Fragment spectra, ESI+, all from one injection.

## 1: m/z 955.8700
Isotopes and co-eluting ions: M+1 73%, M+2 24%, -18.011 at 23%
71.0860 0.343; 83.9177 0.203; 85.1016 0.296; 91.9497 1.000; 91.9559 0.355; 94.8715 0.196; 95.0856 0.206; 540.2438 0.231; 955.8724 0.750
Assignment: Best ion formula, uncertain: C60H116NaO6+. Another ion of the same compound would help confirm this. Much of the strong signal is not assigned to this ion. RT = 22.4 min Energy setting: 27.5.

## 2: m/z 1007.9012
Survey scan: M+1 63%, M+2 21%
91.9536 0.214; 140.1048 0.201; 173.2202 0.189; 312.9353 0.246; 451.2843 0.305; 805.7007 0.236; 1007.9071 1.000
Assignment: Best ion formula, uncertain: C64H120NaO6+. Another ion of the same compound would help confirm this. RT = 22.4 min Energy setting: 27.5.

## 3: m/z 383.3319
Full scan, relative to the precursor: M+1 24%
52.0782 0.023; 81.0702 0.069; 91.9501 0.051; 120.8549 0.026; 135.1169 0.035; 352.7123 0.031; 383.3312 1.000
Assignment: The ion is C27H43O+. This scan alone may not settle the call. RT = 22.4 min Energy setting: 27.5.

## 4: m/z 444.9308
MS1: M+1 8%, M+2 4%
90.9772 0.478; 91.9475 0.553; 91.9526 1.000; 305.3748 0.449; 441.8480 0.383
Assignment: Reads as inorganic or metal-containing ion. Confidence 0.65. RT = 22.5 min Energy setting: 27.5.

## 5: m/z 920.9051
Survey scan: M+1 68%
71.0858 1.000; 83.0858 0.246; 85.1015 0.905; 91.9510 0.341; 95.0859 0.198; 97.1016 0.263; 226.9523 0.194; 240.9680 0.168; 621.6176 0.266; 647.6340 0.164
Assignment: Fragments with one fitting formula: 97.1016 C7H13+, 95.0859 C7H11+, 85.1015 C6H13+, 83.0858 C6H11+, 71.0858 C5H11+. RT = 22.5 min Energy setting: 27.5.

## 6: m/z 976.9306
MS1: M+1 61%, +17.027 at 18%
69.0705 0.388 C5H9+; 81.0703 0.622 C6H9+; 91.9501 1.000; 95.0857 0.644 C7H11+; 97.1017 0.411 C7H13+; 109.1016 0.478 C8H13+; 111.1181 0.410 C8H15+; 677.6470 0.654 C44H85O4+; 703.6566 0.463 C46H87O4+; 759.7177 0.393 C49H93NO4+•
Assignment: Best ion formula, uncertain: C62H122NO6+. This scan alone may not settle the call. Confidence 0.70. RT = 22.5 min Energy setting: 27.5.

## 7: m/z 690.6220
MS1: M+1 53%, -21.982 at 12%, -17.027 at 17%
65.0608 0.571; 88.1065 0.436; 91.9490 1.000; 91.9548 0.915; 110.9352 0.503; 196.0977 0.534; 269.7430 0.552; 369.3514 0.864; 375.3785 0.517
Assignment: Best ion formula, uncertain: C47H80NO2+. This scan alone may not settle the call. Much of the strong signal is not assigned to this ion. RT = 22.5 min Energy setting: 27.5.

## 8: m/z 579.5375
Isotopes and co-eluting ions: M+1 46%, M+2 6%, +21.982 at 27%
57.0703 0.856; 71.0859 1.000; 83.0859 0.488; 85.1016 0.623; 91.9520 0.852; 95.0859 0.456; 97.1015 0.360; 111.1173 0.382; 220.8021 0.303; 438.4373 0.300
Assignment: Fragments with one fitting formula: 111.1173 C8H15+, 97.1015 C7H13+, 95.0859 C7H11+, 85.1016 C6H13+, 83.0859 C6H11+, 71.0859 C5H11+, 57.0703 C4H9+. RT = 22.5 min Energy setting: 27.5.

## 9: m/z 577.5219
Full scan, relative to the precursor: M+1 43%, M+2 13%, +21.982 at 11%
57.0705 0.498 C4H9+; 69.0705 0.410 C5H9+; 71.0858 0.517 C5H11+; 81.0704 0.411 C6H9+; 83.0860 0.493 C6H11+; 91.9494 0.796; 93.0370 1.000; 95.0858 0.637 C7H11+; 97.1015 0.534 C7H13+; 109.1022 0.389 C8H13+
Assignment: Best ion formula, uncertain: C37H69O4+. This scan alone may not settle the call. Confidence 0.81. RT = 22.5 min Energy setting: 27.5.

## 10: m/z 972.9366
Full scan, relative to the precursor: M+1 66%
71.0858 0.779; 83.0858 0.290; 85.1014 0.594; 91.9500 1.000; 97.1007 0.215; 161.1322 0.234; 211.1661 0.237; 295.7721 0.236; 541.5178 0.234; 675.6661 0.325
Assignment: Fragments with one fitting formula: 97.1007 C7H13+, 85.1014 C6H13+, 83.0858 C6H11+, 71.0858 C5H11+. RT = 22.5 min Energy setting: 27.5.

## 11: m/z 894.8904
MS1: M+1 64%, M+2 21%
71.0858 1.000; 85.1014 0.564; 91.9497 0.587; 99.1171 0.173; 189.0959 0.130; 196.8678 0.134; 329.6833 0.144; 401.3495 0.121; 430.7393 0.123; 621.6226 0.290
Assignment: Fragments with one fitting formula: 99.1171 C7H15+, 85.1014 C6H13+, 71.0858 C5H11+. RT = 22.5 min Energy setting: 27.5.

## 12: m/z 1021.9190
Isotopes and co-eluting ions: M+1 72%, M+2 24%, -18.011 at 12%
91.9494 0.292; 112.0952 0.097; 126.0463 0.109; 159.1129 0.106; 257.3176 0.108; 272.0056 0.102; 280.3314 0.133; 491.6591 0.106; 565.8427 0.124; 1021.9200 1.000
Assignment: Best ion formula, uncertain: C65H122NaO6+. Another ion of the same compound would help confirm this. RT = 22.5 min Energy setting: 27.5.

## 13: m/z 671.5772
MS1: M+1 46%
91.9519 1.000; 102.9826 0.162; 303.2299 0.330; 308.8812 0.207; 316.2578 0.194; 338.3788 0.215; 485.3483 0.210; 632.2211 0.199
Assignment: Best ion formula, uncertain: C47H75O2+. This scan alone may not settle the call. Much of the strong signal is not assigned to this ion. RT = 22.5 min Energy setting: 27.5.

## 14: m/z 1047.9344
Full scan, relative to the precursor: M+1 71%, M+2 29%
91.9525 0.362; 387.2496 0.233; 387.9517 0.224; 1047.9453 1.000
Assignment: Best ion formula, uncertain: C67H124NaO6+. Another ion of the same compound would help confirm this. RT = 22.5 min Energy setting: 27.5.

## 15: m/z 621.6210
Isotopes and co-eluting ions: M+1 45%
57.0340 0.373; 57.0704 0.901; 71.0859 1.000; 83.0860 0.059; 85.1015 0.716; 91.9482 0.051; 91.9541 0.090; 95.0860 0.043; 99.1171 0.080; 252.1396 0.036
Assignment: Ranked ion formulas (unconfirmed): C41H81O3+, score 0.40. Fragments with one fitting formula: 99.1171 C7H15+, 85.1015 C6H13+, 83.0860 C6H11+, 71.0859 C5H11+, 57.0704 C4H9+, 57.0340 C3H5O+. RT = 22.6 min Energy setting: 27.5.

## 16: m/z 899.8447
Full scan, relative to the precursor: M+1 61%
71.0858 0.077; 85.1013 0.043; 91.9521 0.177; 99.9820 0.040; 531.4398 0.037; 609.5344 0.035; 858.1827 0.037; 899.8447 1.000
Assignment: Fragments with one fitting formula: 85.1013 C6H13+, 71.0858 C5H11+. RT = 22.6 min Energy setting: 27.5.

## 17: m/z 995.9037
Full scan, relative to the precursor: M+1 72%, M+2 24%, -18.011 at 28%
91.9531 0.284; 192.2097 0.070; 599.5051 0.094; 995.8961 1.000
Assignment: Best ion formula, uncertain: C63H120NaO6+. Another ion of the same compound would help confirm this. RT = 22.6 min Energy setting: 27.5.

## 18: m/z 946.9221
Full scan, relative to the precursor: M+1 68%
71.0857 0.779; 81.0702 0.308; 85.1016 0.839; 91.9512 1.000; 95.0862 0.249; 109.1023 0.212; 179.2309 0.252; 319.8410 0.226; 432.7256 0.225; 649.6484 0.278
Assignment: Fragments with one fitting formula: 109.1023 C8H13+, 95.0862 C7H11+, 85.1016 C6H13+, 81.0702 C6H9+, 71.0857 C5H11+. RT = 22.6 min Energy setting: 27.5.

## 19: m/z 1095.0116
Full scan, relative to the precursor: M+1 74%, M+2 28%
81.0700 0.440 C6H9+; 91.9490 0.287; 91.9548 0.352; 95.0859 0.466 C7H11+; 97.1013 0.181 C7H13+; 109.1014 0.249 C8H13+; 123.1175 0.273 C9H15+; 297.8154 0.154; 599.5018 0.513; 797.7448 1.000 C53H97O4+
Assignment: Best ion formula, uncertain: C71H132NO6+. RT = 22.6 min Energy setting: 27.5.

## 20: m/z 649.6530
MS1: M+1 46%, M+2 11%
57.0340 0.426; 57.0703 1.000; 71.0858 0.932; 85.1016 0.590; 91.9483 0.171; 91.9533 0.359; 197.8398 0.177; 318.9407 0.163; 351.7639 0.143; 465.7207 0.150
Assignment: Ranked ion formulas (unconfirmed): C43H85O3+, score 0.21. Fragments with one fitting formula: 85.1016 C6H13+, 71.0858 C5H11+, 57.0703 C4H9+, 57.0340 C3H5O+. RT = 22.6 min Energy setting: 27.5.

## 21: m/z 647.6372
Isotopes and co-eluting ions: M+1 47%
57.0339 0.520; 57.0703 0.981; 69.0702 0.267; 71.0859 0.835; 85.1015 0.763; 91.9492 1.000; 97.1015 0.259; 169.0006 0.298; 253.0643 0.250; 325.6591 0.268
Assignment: Fragments with one fitting formula: 97.1015 C7H13+, 85.1015 C6H13+, 71.0859 C5H11+, 69.0702 C5H9+, 57.0703 C4H9+, 57.0339 C3H5O+. RT = 22.6 min Energy setting: 27.5.

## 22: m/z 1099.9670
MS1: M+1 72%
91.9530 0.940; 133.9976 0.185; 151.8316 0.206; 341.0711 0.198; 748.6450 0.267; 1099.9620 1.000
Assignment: The ion is C71H128NaO6+. Another ion of the same compound would help confirm this. Much of the strong signal is not assigned to this ion. RT = 22.6 min Energy setting: 27.5.

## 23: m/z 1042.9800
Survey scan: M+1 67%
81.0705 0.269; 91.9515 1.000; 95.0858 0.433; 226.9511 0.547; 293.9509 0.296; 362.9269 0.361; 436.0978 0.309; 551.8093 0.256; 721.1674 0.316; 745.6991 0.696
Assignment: Best ion formula, uncertain: C67H128NO6+. This scan alone may not settle the call. Much of the strong signal is not assigned to this ion. RT = 22.6 min Energy setting: 27.5.

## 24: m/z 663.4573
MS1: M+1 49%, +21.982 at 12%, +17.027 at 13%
57.9478 0.075; 91.9497 0.575; 320.1873 0.108; 439.2064 0.255 C26H32O4P+; 495.2692 1.000 C30H40O4P+; 551.3309 0.512 C34H48O4P+
Assignment: Likely Tris(2,4-di-tert-butylphenyl)phosphate, CC(C)(C)c1ccc(OP(=O)(Oc2ccc(C(C)(C)C)cc2C(C)(C)C)Oc2ccc(C(C)(C)C)cc2C(C)(C)C)c(C(C)(C)C)c1 or a close isomer (C42H63O4P, [M+H]+). Confidence 0.87. RT = 22.6 min Energy setting: 27.5.
Possible structures for C42H63O4P [M+H]+ (probability): Tris(2,4-di-tert-butylphenyl)phosphate, CC(C)(C)c1ccc(OP(=O)(Oc2ccc(C(C)(C)C)cc2C(C)(C)C)Oc2ccc(C(C)(C)C)cc2C(C)(C)C)c(C(C)(C)C)c1 38%; tris(3,5-ditert-butylphenyl) phosphate, CC(C)(C)c1cc(OP(=O)(Oc2cc(C(C)(C)C)cc(C(C)(C)C)c2)Oc2cc(C(C)(C)C)cc(C(C)(C)C)c2)cc(C(C)(C)C)c1 4%; none of these 58%

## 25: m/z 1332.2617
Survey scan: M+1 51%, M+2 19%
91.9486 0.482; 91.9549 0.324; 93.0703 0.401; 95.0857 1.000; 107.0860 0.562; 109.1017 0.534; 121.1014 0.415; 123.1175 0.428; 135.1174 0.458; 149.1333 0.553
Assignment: Fragments with one fitting formula: 149.1333 C11H17+, 135.1174 C10H15+, 123.1175 C9H15+, 121.1014 C9H13+, 109.1017 C8H13+, 107.0860 C8H11+, 95.0857 C7H11+, 93.0703 C7H9+. RT = 22.6 min Energy setting: 27.5.

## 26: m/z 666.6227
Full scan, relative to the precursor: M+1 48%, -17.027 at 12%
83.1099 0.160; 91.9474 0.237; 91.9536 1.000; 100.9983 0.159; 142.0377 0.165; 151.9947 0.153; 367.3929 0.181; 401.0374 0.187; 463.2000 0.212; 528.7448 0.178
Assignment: Best ion formula, uncertain: C45H80NO2+. This scan alone may not settle the call. Much of the strong signal is not assigned to this ion. RT = 22.6 min Energy setting: 27.5.

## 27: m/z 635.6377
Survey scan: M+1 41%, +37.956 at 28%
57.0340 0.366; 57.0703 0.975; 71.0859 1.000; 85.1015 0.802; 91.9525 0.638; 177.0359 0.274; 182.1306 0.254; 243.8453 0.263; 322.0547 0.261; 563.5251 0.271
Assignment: Ranked ion formulas (unconfirmed): C42H83O3+, score 0.22. Fragments with one fitting formula: 85.1015 C6H13+, 71.0859 C5H11+, 57.0703 C4H9+, 57.0340 C3H5O+. RT = 22.6 min Energy setting: 27.5.

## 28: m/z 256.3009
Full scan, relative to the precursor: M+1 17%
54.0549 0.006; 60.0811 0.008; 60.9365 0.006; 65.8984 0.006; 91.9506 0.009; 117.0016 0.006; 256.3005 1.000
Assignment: Best ion formula, uncertain: C17H38N+. This scan alone may not settle the call. RT = 22.7 min Energy setting: 27.5.

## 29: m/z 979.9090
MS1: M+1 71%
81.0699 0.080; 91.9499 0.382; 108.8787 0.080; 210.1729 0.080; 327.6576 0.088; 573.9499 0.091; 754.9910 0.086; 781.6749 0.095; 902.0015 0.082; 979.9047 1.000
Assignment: Fragments with one fitting formula: 81.0699 C6H9+. RT = 22.7 min Energy setting: 27.5.

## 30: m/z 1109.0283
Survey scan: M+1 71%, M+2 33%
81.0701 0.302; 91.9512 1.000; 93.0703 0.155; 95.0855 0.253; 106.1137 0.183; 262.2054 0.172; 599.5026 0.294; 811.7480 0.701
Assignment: Fragments with one fitting formula: 95.0855 C7H11+, 93.0703 C7H9+, 81.0701 C6H9+. RT = 22.7 min Energy setting: 27.5.

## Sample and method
Mass spectrometer: Thermo Q Exactive Orbitrap
Run type: pooled QC
Run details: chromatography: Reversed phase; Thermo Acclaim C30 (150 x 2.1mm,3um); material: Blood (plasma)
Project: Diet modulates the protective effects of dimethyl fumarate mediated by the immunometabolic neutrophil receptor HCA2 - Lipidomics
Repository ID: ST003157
